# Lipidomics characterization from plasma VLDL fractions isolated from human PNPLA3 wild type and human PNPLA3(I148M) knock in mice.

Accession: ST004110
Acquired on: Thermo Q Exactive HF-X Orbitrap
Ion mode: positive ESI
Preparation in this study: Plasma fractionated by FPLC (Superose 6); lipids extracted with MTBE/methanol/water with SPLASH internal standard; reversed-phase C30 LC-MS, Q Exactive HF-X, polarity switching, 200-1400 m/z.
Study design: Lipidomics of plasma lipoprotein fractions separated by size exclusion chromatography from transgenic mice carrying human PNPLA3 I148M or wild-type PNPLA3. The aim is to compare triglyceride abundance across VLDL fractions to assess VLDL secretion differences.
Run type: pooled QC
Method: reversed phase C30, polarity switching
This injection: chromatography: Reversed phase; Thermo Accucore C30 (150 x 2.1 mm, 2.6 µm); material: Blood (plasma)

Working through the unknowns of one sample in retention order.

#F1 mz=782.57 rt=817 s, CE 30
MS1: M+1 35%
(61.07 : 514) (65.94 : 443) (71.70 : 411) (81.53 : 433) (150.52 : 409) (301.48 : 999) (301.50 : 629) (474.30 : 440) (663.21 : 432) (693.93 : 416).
Ion formula probably C42H82NNaO8P+. Another ion of the same compound would help confirm this.

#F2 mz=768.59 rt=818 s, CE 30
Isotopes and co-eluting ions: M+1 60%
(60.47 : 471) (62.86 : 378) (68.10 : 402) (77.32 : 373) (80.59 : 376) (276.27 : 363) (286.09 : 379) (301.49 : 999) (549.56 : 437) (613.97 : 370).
Ion formula probably C44H83NO7P+. Another ion of the same compound would help confirm this.

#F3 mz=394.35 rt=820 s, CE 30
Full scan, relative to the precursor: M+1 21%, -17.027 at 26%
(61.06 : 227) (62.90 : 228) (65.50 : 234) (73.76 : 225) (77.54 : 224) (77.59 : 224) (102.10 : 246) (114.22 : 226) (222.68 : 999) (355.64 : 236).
Ion formula C21H48NO5+; adduct and structure open. This scan alone may not settle the call.

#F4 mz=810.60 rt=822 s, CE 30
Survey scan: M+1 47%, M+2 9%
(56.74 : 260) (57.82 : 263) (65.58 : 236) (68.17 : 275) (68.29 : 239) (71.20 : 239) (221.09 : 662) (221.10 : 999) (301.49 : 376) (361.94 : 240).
Ion formula C46H85NO8P+; adduct and structure open. This scan alone may not settle the call.

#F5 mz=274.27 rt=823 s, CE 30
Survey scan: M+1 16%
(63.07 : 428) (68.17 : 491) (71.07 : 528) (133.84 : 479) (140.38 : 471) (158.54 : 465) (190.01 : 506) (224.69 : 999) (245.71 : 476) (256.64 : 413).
Ion formula C16H36NO2+; adduct and structure open. This scan alone may not settle the call.

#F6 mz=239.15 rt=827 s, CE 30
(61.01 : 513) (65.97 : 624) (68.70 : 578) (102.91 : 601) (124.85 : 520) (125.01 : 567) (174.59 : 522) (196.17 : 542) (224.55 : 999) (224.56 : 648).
Ion formula C10H23O6+; adduct and structure open. This scan alone may not settle the call. The spectrum may be mixed.

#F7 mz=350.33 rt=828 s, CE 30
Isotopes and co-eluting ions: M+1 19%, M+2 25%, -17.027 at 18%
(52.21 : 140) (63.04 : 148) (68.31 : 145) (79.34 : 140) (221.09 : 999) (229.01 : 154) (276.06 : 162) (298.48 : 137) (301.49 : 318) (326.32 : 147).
Ion formula C19H44NO4+; adduct and structure open. This scan alone may not settle the call.

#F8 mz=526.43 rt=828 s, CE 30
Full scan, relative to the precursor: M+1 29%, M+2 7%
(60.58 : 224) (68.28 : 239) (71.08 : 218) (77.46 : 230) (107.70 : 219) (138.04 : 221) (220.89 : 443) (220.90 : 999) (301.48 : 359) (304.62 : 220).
Ion formula C27H60NO8+; adduct and structure open. This scan alone may not settle the call.

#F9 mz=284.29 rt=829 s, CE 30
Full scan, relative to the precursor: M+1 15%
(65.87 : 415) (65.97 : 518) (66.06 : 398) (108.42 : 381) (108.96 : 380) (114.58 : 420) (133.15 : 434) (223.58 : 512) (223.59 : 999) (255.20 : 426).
Ion formula probably C18H38NO+. The call may need more than this one scan.

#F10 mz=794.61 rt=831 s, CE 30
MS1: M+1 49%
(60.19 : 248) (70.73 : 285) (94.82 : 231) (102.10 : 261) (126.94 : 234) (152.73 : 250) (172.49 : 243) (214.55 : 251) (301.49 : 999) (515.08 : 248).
Ion formula probably C46H85NO7P+. Another ion of the same compound would help confirm this.

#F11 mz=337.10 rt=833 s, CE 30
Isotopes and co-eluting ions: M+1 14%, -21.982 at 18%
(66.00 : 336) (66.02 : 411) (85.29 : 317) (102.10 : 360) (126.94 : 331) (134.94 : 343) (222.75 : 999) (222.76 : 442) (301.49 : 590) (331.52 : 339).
Ion formula probably C18H18NaO5+. Another ion of the same compound would help confirm this.

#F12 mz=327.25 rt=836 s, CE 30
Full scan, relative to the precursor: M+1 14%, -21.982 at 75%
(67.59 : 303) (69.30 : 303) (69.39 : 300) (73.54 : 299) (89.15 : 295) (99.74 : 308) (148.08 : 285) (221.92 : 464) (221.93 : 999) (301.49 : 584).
Ion formula C17H36NaO4+; adduct and structure open. Another ion of the same compound would help confirm this.

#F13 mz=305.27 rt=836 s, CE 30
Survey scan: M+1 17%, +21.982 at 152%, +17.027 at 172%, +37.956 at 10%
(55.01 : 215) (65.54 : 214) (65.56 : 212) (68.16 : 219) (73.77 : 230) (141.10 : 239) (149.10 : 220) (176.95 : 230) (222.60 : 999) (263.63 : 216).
Ion formula C17H37O4+; adduct and structure open. Another ion of the same compound would help confirm this.

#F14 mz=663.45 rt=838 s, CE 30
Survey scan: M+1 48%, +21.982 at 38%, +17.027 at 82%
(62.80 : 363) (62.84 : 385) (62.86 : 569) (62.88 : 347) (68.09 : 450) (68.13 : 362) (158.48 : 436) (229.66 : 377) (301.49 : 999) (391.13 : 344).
Ion formula probably C42H64O4P+. This scan alone may not settle the call.

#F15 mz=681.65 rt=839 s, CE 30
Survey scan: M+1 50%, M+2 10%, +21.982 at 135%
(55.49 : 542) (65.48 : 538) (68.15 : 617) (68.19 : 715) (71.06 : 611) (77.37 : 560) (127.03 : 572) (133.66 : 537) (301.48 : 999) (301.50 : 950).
Ion formula C42H85N2O4+; adduct and structure open. This scan alone may not settle the call.

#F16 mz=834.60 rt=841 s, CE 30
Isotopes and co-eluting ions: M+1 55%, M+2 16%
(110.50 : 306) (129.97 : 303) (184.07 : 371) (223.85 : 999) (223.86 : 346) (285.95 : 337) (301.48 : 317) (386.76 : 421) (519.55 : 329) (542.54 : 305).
Ion formula C46H86NNaO8P+; adduct and structure open. Another ion of the same compound would help confirm this.

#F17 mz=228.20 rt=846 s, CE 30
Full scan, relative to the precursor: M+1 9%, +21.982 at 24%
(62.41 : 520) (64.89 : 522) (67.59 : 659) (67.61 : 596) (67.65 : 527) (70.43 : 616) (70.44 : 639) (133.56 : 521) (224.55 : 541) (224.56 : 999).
Ion formula C13H26NO2+; adduct and structure open. This scan alone may not settle the call.

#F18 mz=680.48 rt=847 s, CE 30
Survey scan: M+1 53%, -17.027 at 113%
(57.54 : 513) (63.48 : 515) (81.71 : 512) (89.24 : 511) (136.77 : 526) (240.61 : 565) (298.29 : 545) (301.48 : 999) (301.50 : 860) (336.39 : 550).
Ion formula probably C42H67NO4P+. Another ion of the same compound would help confirm this.

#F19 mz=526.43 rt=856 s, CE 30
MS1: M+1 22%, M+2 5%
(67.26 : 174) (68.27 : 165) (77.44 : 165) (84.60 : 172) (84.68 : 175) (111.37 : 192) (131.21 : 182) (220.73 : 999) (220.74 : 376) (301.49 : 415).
Ion formula C27H60NO8+; adduct and structure open. This scan alone may not settle the call.

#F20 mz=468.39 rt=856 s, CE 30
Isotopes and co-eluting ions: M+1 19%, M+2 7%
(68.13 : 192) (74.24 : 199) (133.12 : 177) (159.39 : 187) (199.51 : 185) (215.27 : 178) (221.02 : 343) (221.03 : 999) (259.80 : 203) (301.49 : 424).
Ion formula probably C24H54NO7+. This scan alone may not settle the call.

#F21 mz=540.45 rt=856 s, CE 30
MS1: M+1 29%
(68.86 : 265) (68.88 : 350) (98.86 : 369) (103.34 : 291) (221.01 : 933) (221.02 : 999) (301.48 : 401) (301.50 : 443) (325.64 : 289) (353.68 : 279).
Ion formula C28H62NO8+; adduct and structure open. This scan alone may not settle the call.

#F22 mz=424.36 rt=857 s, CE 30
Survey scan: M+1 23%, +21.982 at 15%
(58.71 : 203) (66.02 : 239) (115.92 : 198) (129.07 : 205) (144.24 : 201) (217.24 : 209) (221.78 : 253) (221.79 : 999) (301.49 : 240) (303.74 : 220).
Ion formula C22H50NO6+; adduct and structure open. This scan alone may not settle the call.

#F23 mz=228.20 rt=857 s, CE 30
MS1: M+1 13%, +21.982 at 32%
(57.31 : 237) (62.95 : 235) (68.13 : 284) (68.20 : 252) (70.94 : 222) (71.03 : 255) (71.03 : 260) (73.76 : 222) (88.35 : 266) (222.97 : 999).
Ion formula C13H26NO2+; adduct and structure open. This scan alone may not settle the call.

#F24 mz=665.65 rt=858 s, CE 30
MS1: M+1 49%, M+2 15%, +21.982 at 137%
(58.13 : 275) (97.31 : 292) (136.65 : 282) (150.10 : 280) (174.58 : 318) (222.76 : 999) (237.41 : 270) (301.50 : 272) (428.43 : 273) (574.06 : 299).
Ion formula probably C42H85N2O3+. This scan alone may not settle the call.

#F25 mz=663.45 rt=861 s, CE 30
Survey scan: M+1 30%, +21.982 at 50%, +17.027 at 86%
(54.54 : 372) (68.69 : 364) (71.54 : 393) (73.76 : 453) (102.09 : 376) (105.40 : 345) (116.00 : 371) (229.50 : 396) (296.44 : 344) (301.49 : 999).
Ion formula probably C42H64O4P+. This scan alone may not settle the call.

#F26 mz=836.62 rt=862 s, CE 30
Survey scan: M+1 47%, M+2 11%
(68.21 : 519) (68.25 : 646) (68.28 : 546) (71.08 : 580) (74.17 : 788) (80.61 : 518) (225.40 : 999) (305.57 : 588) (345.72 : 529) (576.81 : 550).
Ion formula C46H88NNaO8P+; adduct and structure open. Another ion of the same compound would help confirm this.

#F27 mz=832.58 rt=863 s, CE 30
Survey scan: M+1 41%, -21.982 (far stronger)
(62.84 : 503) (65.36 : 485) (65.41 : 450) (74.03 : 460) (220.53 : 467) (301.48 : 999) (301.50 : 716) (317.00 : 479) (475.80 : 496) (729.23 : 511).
Ion formula C46H84NNaO8P+; adduct and structure open. Another ion of the same compound would help confirm this.

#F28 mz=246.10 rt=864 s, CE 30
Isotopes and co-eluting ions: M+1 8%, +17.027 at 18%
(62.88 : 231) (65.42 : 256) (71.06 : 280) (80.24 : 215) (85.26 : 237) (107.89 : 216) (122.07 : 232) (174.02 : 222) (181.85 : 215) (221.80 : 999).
Reads as calcium adduct ion (CaC9H20NO4+). This scan alone may not settle the call. Estimated probability 0.84.

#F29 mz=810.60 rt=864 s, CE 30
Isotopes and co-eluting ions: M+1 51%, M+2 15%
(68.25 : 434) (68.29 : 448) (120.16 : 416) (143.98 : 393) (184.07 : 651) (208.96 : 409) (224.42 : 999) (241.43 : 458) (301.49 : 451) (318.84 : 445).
Ion formula C44H86NNaO8P+; adduct and structure open. Another ion of the same compound would help confirm this.

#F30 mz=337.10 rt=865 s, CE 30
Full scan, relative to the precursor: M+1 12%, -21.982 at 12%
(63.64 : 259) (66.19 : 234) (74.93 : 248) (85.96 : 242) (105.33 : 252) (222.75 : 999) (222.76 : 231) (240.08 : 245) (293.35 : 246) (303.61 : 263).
Ion formula probably C18H18NaO5+. Another ion of the same compound would help confirm this.

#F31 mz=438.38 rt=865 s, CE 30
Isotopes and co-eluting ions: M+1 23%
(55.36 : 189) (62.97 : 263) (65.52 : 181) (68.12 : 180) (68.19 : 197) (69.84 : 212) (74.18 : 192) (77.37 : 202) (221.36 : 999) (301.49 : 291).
Ion formula C23H52NO6+; adduct and structure open. This scan alone may not settle the call.

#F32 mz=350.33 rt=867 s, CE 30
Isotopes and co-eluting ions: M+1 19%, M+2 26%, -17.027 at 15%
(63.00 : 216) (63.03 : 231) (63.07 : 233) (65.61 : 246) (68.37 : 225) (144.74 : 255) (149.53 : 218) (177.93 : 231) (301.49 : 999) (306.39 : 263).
Ion formula C19H44NO4+; adduct and structure open. This scan alone may not settle the call.

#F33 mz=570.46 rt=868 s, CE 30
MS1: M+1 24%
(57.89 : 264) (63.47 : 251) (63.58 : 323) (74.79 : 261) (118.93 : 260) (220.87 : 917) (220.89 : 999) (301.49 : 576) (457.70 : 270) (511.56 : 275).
Ion formula C29H64NO9+; adduct and structure open. This scan alone may not settle the call.

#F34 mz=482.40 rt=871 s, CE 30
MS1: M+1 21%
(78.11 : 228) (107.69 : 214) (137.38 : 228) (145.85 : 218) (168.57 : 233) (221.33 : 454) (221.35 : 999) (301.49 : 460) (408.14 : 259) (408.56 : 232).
Ion formula C25H56NO7+; adduct and structure open. This scan alone may not settle the call.
